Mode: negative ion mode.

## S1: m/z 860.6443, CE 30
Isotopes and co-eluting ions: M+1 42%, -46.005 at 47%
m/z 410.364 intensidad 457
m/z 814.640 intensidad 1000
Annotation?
The ion is C47H90NO12-. Retention time: 667 s.
Annotated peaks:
814.640 = C46H88NO10- loss of CH2O2
410.364 = C25H48NO3-

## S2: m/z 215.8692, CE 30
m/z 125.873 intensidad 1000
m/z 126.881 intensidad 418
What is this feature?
Likely inorganic or metal-containing ion. A better scan would help confirm this. Retention time: 684 s.

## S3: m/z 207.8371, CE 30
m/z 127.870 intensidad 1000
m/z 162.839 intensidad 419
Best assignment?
Likely inorganic or metal-containing ion. A better scan would help confirm this. Retention time: 678 s.

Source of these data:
Organism or sample type: Ipomoea batatas
Acquired on: Shimadzu LCMS-9030
Study design: Leaf metabolite profiles of four sweet potato cultivars grown in a randomized block trial in South Africa were compared by untargeted LC-MS. The aim was to find biochemical differences between cultivars.
Sample: extract: 80% methanol; method: reversed-phase C18, negative mode, Shimadzu LCMS-9030 qTOF; strain: Atacama; material: leaves; sample source: leaves Biological Replication
Dataset: Metabolomic profiles of sweet potato (Ipomoea batatas) cultivars: Insights into biochemical differences
Repository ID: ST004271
